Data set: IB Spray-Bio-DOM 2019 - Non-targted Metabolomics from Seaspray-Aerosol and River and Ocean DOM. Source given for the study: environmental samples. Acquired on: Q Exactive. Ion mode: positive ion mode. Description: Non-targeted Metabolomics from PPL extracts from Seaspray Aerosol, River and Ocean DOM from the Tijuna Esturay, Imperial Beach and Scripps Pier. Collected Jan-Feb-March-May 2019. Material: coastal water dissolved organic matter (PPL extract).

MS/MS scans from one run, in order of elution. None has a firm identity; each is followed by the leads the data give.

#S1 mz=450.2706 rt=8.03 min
peaks = [(79.0546, 55, "C6H7+"), (81.0703, 88, "C6H9+"), (83.0856, 90, "C6H11+"), (93.0701, 64, "C7H9+"), (95.0858, 54, "C7H11+"), (97.1013, 291, "C7H13+"), (107.0857, 97, "C8H11+"), (109.1016, 60, "C8H13+"), (119.0857, 55, "C9H11+"), (125.0964, 411, "C8H13O+"), (135.0809, 88, "C9H11O+"), (153.0913, 87, "C9H13O2+"), (171.1016, 80, "C9H15O3+"), (189.1124, 481, "C9H17O4+"), (227.1282, 1000, "C12H19O4+"), (245.1390, 476, "C12H21O5+"), (397.2252, 208), (415.2339, 740, "C21H35O8+ loss of H2O + NH3")]
Result: Best ion formula, uncertain: C21H40NO9+.

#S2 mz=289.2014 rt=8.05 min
peaks = [(81.0702, 276, "C6H9+"), (93.0700, 377, "C7H9+ loss of C8H20O5"), (95.0856, 327, "C7H11+ loss of C8H18O5"), (119.0857, 326, "C9H11+ loss of C6H18O5"), (121.1015, 487, "C9H13+ loss of C6H16O5"), (139.1122, 406, "C9H15O+ loss of C6H14O4"), (145.1014, 316, "C11H13+ loss of C4H16O5"), (159.1170, 274, "C12H15+ loss of C3H14O5"), (173.0963, 266, "C12H13O+ loss of C3H16O4"), (183.1384, 667, "C11H19O2+ loss of C4H10O3"), (185.1330, 271, "C14H17+ loss of CH12O5"), (187.1116, 326, "C13H15O+ loss of C2H14O4"), (229.1231, 424), (229.1591, 317), (243.1381, 318), (243.1756, 359), (271.1343, 388), (271.1705, 1000)]
Result: Best ion formula, uncertain: C15H29O5+. Possibly formed in the source.

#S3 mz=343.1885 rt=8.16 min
peaks = [(83.0858, 489, "C6H11+"), (89.0599, 130, "C4H9O2+"), (98.9844, 944, "H4O4P+"), (101.0963, 607, "C6H13O+"), (125.0001, 319, "C2H6O4P+"), (143.0107, 885, "C2H8O5P+"), (169.0263, 66, "C4H10O5P+ loss of C10H22O2"), (187.0369, 91, "C4H12O6P+ loss of C10H20O"), (199.0733, 290, "C6H16O5P+ loss of C8H16O2"), (225.0900, 32), (243.0997, 1000, "C8H20O6P+ loss of C6H12O"), (299.1626, 49, "C12H28O6P+ loss of C2H4O"), (343.1899, 193, "precursor")]
Result: [M+H]+ of C14H31O7P; best candidate, uncertain: bis(2-butoxyethyl) 2-hydroxyethyl phosphate, CCCCOCCOP(=O)(OCCO)OCCOCCCC. Likely class: Organic phosphoric acids and derivatives.
Ranked candidates for C14H31O7P [M+H]+: bis(2-butoxyethyl) 2-hydroxyethyl phosphate, CCCCOCCOP(=O)(OCCO)OCCOCCCC (63%); CCCCOCCOCCOP(=O)(O)OCCOCCCC (in silico) (5%); none of these (32%)

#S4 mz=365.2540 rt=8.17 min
peaks = [(81.0701, 367, "C6H9+"), (89.0599, 710, "C4H9O2+"), (93.0701, 312, "C7H9+"), (95.0857, 284, "C7H11+"), (107.0857, 190, "C8H11+"), (109.0651, 213, "C7H9O+"), (121.1014, 537, "C9H13+"), (133.0861, 277, "C6H13O3+"), (139.1120, 1000, "C9H15O+"), (145.1015, 197, "C11H13+"), (146.9820, 624), (183.1382, 932, "C11H19O2+ loss of C7H18O5"), (247.0714, 378), (265.0817, 651), (287.1627, 244), (301.1781, 258), (329.1727, 212), (347.1836, 345)]
Result: C18H37O7+; most likely C18H36O7 as [M+H]+. No structure assigned.

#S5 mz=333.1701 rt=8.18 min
peaks = [(95.0856, 216, "C7H11+"), (105.0700, 219, "C8H9+"), (107.0857, 236, "C8H11+"), (119.0857, 231, "C9H11+"), (133.1014, 215, "C10H13+"), (145.1014, 263, "C11H13+ loss of C8H12O5"), (171.1171, 253, "C13H15+ loss of C6H10O5"), (213.1278, 216, "C15H17O+ loss of C4H8O4"), (227.1435, 279, "C16H19O+ loss of C3H6O4"), (255.1381, 276, "C17H19O2+ loss of C2H6O3"), (269.1541, 313, "C18H21O2+ loss of CH2O2 + H2O"), (273.1490, 228, "C17H21O3+ loss of C2H4O2"), (287.1649, 385, "C18H23O3+ loss of CH2O2"), (287.2010, 255), (297.1853, 223), (315.1595, 419, "C19H23O4+ loss of H2O"), (315.1961, 482), (333.1698, 1000, "precursor")]
Result: The ion is C19H25O5+.

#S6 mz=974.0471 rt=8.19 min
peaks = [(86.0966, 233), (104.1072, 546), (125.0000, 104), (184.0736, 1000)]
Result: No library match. No formula scored well. Low-mass fragments fit 104.1072 C5H14NO+, 86.0966 C5H12N+.

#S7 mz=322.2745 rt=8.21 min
peaks = [(98.0602, 99, "C5H8NO+"), (101.0599, 760, "C5H9O2+"), (116.0709, 132, "C5H10NO2+"), (117.0549, 183), (118.0865, 595, "C5H12NO2+"), (130.0865, 440, "C6H12NO2+ loss of C14H24"), (159.1171, 70, "C12H15+ loss of C8H21NO2"), (166.1595, 68, "C11H20N+ loss of C9H16O2"), (184.1336, 552, "C10H18NO2+ loss of C10H18"), (186.1493, 447, "C10H20NO2+ loss of C10H16"), (187.1122, 296), (198.1495, 223, "C11H20NO2+ loss of C9H16"), (252.1963, 409, "C15H26NO2+ loss of C5H10"), (254.2119, 924, "C15H28NO2+ loss of C5H8"), (259.1708, 95), (287.1640, 114), (305.1753, 127), (322.2742, 1000, "precursor")]
Result: C20H36NO2+; most likely C20H35NO2 as [M+H]+. No structure assigned.

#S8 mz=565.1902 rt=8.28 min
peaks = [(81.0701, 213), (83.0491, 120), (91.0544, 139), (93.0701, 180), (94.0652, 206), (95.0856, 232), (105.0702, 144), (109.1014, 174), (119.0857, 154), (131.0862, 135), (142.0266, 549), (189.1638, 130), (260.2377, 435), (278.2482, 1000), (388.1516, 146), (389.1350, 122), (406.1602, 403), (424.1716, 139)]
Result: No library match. No formula scored well. Mass differences fit C2H8NO4P to 424.1716. Low-mass fragments fit 119.0857 C9H11+, 109.1014 C8H13+, 105.0702 C8H9+, 95.0856 C7H11+, 94.0652 C6H8N+, 93.0701 C7H9+, 91.0544 C7H7+, 83.0491 C5H7O+, 81.0701 C6H9+.

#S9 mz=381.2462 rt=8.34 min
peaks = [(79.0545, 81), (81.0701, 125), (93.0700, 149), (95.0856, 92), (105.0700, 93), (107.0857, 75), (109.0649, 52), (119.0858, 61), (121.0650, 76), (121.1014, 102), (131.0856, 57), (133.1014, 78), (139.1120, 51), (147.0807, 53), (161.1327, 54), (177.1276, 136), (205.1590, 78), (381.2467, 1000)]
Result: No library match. Candidate ion formulas, none certain: C22H37O3S+ (score 0.57, explains 100%). Assuming C22H37O3S+: fragment formulas: 205.1590 C14H21O+, 177.1276 C12H17O+, 161.1327 C12H17+, 147.0807 C10H11O+, 139.1120 C9H15O+, 133.1014 C10H13+, 131.0856 C10H11+, 121.1014 C9H13+, 121.0650 C8H9O+, 119.0858 C9H11+, 109.0649 C7H9O+, 107.0857 C8H11+, 105.0700 C8H9+, 95.0856 C7H11+, 93.0700 C7H9+, 81.0701 C6H9+, 79.0545 C6H7+.

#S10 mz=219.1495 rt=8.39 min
peaks = [(83.0857, 68, "C6H11+ loss of C7H8N2O"), (94.0653, 699, "C6H8N+ loss of C7H11NO"), (100.1122, 55, "C6H14N+ loss of C7H5NO"), (105.0700, 22), (119.0856, 22), (131.0857, 30, "C10H11+ loss of C3H8N2O"), (137.0711, 383, "C7H9N2O+ loss of C6H10"), (145.1013, 35, "C11H13+ loss of C2H6N2O"), (159.0806, 36, "C11H11O+ loss of C2H8N2"), (159.1170, 56, "C12H15+ loss of CH4N2O"), (173.0965, 25), (173.1327, 44), (177.1276, 49, "C12H17O+ loss of CH2N2"), (201.0911, 26), (201.1274, 30), (219.1503, 1000, "precursor")]
Result: Likely 1-cyclohexyl-3-phenylurea, O=C(Nc1ccccc1)NC1CCCCC1 (C13H18N2O, [M+H]+).
Ranked candidates for C13H18N2O [M+H]+: 1-cyclohexyl-3-phenylurea, O=C(Nc1ccccc1)NC1CCCCC1 (77%); none of these (23%)

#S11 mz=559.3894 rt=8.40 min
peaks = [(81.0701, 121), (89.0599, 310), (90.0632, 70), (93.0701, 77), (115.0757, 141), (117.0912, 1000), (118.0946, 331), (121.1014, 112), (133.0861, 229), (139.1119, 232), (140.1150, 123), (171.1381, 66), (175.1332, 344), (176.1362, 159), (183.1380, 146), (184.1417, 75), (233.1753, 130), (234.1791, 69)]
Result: C26H56NO11+; most likely C26H52O11 as [M+NH4]+. No structure assigned. The selected precursor is its M+1 isotope peak.

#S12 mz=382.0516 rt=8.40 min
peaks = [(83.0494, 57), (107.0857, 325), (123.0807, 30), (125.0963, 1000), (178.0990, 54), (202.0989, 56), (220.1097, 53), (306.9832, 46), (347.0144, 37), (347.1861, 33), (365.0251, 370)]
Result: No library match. Candidate ion formulas, none certain: C17H17ClNO5S+ (score 0.08, explains 91%). Mass differences fit NH3 to 365.0251. Low-mass fragments fit 125.0963 C8H13O+, 107.0857 C8H11+, 83.0494 C5H7O+.

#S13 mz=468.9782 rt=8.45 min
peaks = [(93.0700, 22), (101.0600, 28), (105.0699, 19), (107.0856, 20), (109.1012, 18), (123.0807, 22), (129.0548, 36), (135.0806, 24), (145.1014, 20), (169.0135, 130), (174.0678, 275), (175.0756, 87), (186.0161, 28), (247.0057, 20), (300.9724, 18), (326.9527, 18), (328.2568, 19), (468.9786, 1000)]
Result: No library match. No formula scored well. Low-mass fragments fit 145.1014 C11H13+, 135.0806 C9H11O+, 129.0548 C6H9O3+, 123.0807 C8H11O+, 109.1012 C8H13+, 107.0856 C8H11+, 105.0699 C8H9+, 101.0600 C5H9O2+, 93.0700 C7H9+.

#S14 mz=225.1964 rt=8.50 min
peaks = [(81.0701, 20, "C6H9+ loss of C7H16N2O"), (83.0857, 60, "C6H11+ (piece *C1CCCCC1)"), (95.0855, 23, "C7H11+ loss of C6H14N2O"), (97.0649, 16), (100.1121, 416, "C6H14N+ (piece *NC1CCCCC1)"), (107.0855, 21, "C8H11+ loss of C5H14N2O"), (109.0648, 27, "C7H9O+ loss of C6H16N2"), (109.1012, 20, "C8H13+ loss of C5H12N2O"), (121.1012, 19, "C9H13+ loss of C4H12N2O"), (123.0804, 21, "C8H11O+ loss of C5H14N2"), (143.1180, 75, "C7H15N2O+ (piece *NC(=O)NC1CCCCC1)"), (147.1167, 18, "C11H15+ loss of C2H10N2O"), (165.0910, 17), (165.1276, 23, "C11H17O+ loss of C2H8N2"), (167.1066, 18), (207.1380, 23), (210.1250, 32), (225.1959, 1000, "precursor")]
Result: Likely Dicyclohexylurea, O=C(NC1CCCCC1)NC1CCCCC1 (C13H24N2O, [M+H]+).
Ranked candidates for C13H24N2O [M+H]+: Dicyclohexylurea, O=C(NC1CCCCC1)NC1CCCCC1 (71%); none of these (29%)

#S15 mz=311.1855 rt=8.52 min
peaks = [(81.0702, 198, "C6H9+"), (95.0856, 231, "C7H11+"), (107.0857, 244, "C8H11+"), (109.1012, 221, "C8H13+"), (119.0857, 183, "C9H11+ loss of C8H16O5"), (121.1012, 225, "C9H13+ loss of C8H14O5"), (145.1014, 191, "C11H13+ loss of C6H14O5"), (149.0966, 166, "C10H13O+ loss of C7H14O4"), (159.1167, 170, "C12H15+ loss of C5H12O5"), (163.1120, 190, "C11H15O+ loss of C6H12O4"), (191.1073, 177, "C12H15O2+ loss of C5H12O3"), (209.1172, 1000, "C12H17O3+ loss of C5H10O2"), (219.1022, 172), (237.1119, 684, "C13H17O4+ loss of C4H10O"), (265.1808, 368, "C16H25O3+ loss of CH2O2"), (275.1647, 175, "C17H23O3+ loss of 2 H2O"), (293.1772, 410), (311.1854, 236, "precursor")]
Result: C17H27O5+; most likely C17H26O5 as [M+H]+. No structure assigned.

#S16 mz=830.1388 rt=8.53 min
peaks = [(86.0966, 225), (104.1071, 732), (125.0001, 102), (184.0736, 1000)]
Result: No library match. No formula scored well. Low-mass fragments fit 104.1071 C5H14NO+, 86.0966 C5H12N+.

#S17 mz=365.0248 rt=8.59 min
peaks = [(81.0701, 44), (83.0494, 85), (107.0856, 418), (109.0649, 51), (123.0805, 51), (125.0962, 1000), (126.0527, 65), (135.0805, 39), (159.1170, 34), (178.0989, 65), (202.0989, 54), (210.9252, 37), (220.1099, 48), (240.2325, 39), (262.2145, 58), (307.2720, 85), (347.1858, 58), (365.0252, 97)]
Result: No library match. Candidate ion formulas, none certain: C14H14BrN4O3+ (score 0.25, explains 68%); C17H14ClO5S+ (score 0.09, explains 65%). Low-mass fragments fit 125.0962 C8H13O+, 123.0805 C8H11O+, 109.0649 C7H9O+, 107.0856 C8H11+, 83.0494 C5H7O+.

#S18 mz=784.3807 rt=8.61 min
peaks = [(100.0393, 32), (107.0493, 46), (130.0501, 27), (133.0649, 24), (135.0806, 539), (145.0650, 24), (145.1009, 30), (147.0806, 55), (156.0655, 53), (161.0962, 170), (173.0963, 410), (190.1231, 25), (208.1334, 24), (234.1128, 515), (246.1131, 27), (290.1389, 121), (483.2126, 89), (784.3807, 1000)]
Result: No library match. No formula scored well. Low-mass fragments fit 156.0655 C7H10NO3+, 135.0806 C9H11O+, 130.0501 C5H8NO3+, 107.0493 C7H7O+, 100.0393 C4H6NO2+.

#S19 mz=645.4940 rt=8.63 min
peaks = [(81.0701, 951, "C6H9+"), (91.0543, 338, "C7H7+"), (93.0701, 464, "C7H9+"), (95.0856, 1000, "C7H11+"), (105.0700, 584, "C8H9+"), (107.0857, 459, "C8H11+"), (109.1013, 700, "C8H13+"), (121.1013, 980, "C9H13+"), (123.1169, 334, "C9H15+"), (131.0856, 355, "C10H11+"), (133.1013, 454, "C10H13+"), (135.1168, 688, "C10H15+"), (145.1013, 460, "C11H13+"), (147.1172, 361, "C11H15+"), (149.1327, 520, "C11H17+"), (369.3519, 432), (387.3625, 335), (519.4197, 482)]
Result: Best ion formula, uncertain: C36H69O9+. Another ion of the same compound would help confirm this.

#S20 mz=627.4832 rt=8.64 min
peaks = [(79.0547, 292, "C6H7+"), (81.0701, 820, "C6H9+"), (93.0700, 561, "C7H9+"), (95.0857, 1000, "C7H11+"), (105.0700, 463, "C8H9+"), (107.0857, 532, "C8H11+"), (109.1014, 524, "C8H13+"), (119.0858, 315, "C9H11+"), (121.1013, 727, "C9H13+"), (123.1170, 290, "C9H15+"), (133.1013, 467, "C10H13+"), (135.1171, 577, "C10H15+"), (145.1011, 355, "C11H13+"), (147.1166, 305, "C11H15+"), (149.1328, 354, "C11H17+"), (369.3525, 328), (519.4197, 374), (537.4331, 312)]
Result: C36H67O8+; most likely C36H66O8 as [M+H]+. No structure assigned.

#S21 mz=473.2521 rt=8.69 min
peaks = [(98.9842, 71, "H4O4P+"), (117.0548, 1000, "C5H9O3+"), (155.0105, 106, "C3H8O5P+"), (173.0213, 42, "C3H10O6P+"), (197.0211, 37), (253.0475, 68, "C8H14O7P+"), (283.2268, 60, "C17H31O3+ loss of C3H11O7P"), (301.2378, 258, "C17H33O4+ loss of C3H9O6P")]
Result: A weak lead: LPG 14:0;O, C20H41O10P, [M+H]+.

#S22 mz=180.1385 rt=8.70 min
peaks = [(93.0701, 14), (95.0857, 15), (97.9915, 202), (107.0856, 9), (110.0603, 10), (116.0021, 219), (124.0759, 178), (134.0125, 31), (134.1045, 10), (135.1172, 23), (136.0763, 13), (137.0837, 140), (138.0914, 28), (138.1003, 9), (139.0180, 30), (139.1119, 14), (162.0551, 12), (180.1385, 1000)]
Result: The ion is C11H18NO+.

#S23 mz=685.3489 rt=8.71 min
peaks = [(107.0493, 88, "C7H7O+"), (130.0500, 34), (135.0806, 1000, "C9H11O+"), (156.0657, 79, "C7H10NO3+"), (161.0962, 60, "C11H13O+"), (173.0963, 144, "C12H13O+"), (290.1388, 58, "C16H20NO4+"), (384.1809, 195, "C22H26NO5+"), (551.2756, 33), (685.3493, 948, "precursor")]
Result: C40H49N2O8+; most likely C40H48N2O8 as [M+H]+. No structure assigned.
Ranked candidates for C40H48N2O8 [M+H]+: CC(C)(c1ccc(O)cc1)c1ccc(OCC(O)CNC(=O)CCC(=O)NCC(O)COc2ccc(C(C)(C)c3ccc(O)cc3)cc2)cc1 (in silico) (22%); none of these (78%)

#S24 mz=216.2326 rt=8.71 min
peaks = [(83.0858, 134, "C6H11+ loss of C7H19NO"), (97.1013, 102, "C7H13+ loss of C6H17NO"), (198.2218, 1000, "C13H28N+ loss of H2O"), (216.2326, 99, "precursor")]
Result: A weak lead: SPB 13:0;O, C13H29NO, [M+H]+.

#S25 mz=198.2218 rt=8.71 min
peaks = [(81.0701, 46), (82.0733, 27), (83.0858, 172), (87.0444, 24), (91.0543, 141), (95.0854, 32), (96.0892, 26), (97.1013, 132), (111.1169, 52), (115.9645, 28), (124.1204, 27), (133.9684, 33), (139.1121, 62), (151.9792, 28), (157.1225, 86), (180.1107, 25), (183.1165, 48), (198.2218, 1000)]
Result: The ion is C13H28N+.
